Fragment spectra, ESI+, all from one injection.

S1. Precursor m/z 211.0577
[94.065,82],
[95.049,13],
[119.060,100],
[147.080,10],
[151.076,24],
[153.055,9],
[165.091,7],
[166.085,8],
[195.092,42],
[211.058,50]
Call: Low-mass fragments fit 119.060 C7H7N2+, 95.049 C6H7O+. Eluted at 2.1 min.

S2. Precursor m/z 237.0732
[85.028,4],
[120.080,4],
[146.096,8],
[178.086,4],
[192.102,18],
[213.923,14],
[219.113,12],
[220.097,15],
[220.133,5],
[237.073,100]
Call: Low-mass fragments fit 85.028 C4H5O2+. Eluted at 2.1 min.

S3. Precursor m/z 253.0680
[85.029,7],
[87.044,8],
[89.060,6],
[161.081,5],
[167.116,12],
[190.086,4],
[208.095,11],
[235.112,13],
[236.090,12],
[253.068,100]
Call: Low-mass fragments fit 89.060 C4H9O2+, 87.044 C4H7O2+, 85.029 C4H5O2+. Possible markers: 89.060 (polyethylene glycol unit). Eluted at 2.2 min.

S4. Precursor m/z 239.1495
[87.044,7] = C4H7O2+,
[89.060,100] = C4H9O2+,
[90.063,5],
[111.044,5] = C6H7O2+,
[117.055,4] = C5H9O3+,
[133.086,38] = C6H13O3+,
[177.113,5] = C8H17O4+ loss of C2H6O2,
[194.118,4],
[221.130,6],
[222.111,6]
Call: [M+H]+ of C10H22O6; probably pentaethylene glycol, OCCOCCOCCOCCOCCO or a near isomer. Class: Organooxygen compounds. Confidence 0.78. Eluted at 2.2 min.
Ranked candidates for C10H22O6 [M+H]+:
0.38 pentaethylene glycol, OCCOCCOCCOCCOCCO
0.62 something else

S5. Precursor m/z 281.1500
[136.076,6] = C8H10NO+,
[236.091,5] = C12H14NO4+ loss of C2H7N,
[237.123,4] = C12H17N2O3+ loss of C2H4O,
[245.129,19] = C14H17N2O2+ loss of 2 H2O,
[246.112,4] = C14H16NO3+ loss of H2O + NH3,
[263.103,4],
[263.138,24] = C14H19N2O3+ loss of H2O,
[264.083,7],
[264.119,6],
[281.149,100] = C14H21N2O4+ precursor
Call: Best ion formula, uncertain: C14H21N2O4+. This scan alone may not settle the call. Confidence 0.87. Eluted at 2.1 min.

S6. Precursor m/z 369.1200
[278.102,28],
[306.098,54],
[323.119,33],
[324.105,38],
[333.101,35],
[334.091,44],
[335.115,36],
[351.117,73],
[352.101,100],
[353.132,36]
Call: Reads as metal adduct ion. Confidence 0.52. Eluted at 2.1 min.

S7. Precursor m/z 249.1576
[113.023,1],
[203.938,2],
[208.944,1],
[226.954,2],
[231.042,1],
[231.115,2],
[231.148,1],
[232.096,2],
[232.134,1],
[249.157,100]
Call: Best ion formula, uncertain: C12H22N2NaO2+. Another ion of the same compound would help confirm this. Eluted at 2.1 min.

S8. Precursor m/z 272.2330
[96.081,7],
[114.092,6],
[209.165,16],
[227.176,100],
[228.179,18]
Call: Mass differences fit C2H7N to 227.176. Ranked ion formulas (unconfirmed): C14H30N3O2+ 0.58. If right, neutral C14H29N3O2, [M+H]+. Under C14H30N3O2+: fragment formulas: 227.176 C12H23N2O2+, 209.165 C12H21N2O+, 114.092 C6H12NO+, 96.081 C6H10N+. Eluted at 2.1 min.

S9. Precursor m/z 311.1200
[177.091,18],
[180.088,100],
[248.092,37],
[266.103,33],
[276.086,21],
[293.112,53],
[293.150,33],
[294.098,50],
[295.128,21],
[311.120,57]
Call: Not annotated. Eluted at 2.2 min.

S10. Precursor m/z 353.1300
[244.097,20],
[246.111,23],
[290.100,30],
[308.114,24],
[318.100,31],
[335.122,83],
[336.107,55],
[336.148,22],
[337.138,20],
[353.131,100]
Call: Best ion formula, uncertain: C17H19F2N2O4+. This scan alone may not settle the call. Eluted at 2.2 min.

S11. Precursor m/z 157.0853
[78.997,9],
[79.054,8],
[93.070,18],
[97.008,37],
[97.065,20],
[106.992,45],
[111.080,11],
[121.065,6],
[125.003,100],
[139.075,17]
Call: Best ion formula, uncertain: C8H13O3+. Much of the strong signal is not assigned to this ion. Eluted at 2.1 min.

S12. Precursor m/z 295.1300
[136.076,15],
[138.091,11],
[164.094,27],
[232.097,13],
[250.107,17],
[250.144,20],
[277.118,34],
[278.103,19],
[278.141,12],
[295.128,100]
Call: Probably not a sample metabolite as such: calcium adduct ion, CaC11H24N2O3Na+. Confidence 0.54. Eluted at 2.2 min.

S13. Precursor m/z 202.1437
[85.029,22] = C4H5O2+,
[86.097,19] = C5H12N+,
[97.065,20] = C6H9O+,
[121.065,52] = C8H9O+ loss of C2H11NO2,
[125.060,32] = C7H9O2+ loss of C3H11NO,
[128.071,28] = C6H10NO2+ loss of C4H10O,
[139.075,69] = C8H11O2+ loss of C2H9NO,
[149.060,72],
[167.070,46],
[185.081,100]
Call: Best ion formula, uncertain: C10H20NO3+. Confidence 0.72. Eluted at 2.1 min.

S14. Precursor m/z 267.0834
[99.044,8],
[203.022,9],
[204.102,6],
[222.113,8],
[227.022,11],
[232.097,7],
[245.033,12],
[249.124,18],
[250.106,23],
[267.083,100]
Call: Best ion formula, uncertain: C11H16NaO6+. Another ion of the same compound would help confirm this. Eluted at 2.1 min.

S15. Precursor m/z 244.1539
[86.097,100] = C5H12N+,
[100.112,96] = C6H14N+,
[111.044,12] = C6H7O2+,
[114.092,12] = C6H12NO+,
[167.070,14] = C9H11O3+ loss of C3H11NO,
[203.023,14],
[209.081,15],
[209.165,21],
[227.176,16],
[228.160,14]
Call: Best ion formula, uncertain: C12H22NO4+. This scan alone may not settle the call. Confidence 0.76. Eluted at 2.2 min.

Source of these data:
Source given for the study: environmental samples
Acquired on: Q Exactive
Preparation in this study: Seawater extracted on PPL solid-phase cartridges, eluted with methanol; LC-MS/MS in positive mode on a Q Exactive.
Sample: method: positive mode; extract: PPL solid-phase extraction; material: seawater dissolved organic matter
Project: Marine DOM Hawaii K-Bay Survey
Tags: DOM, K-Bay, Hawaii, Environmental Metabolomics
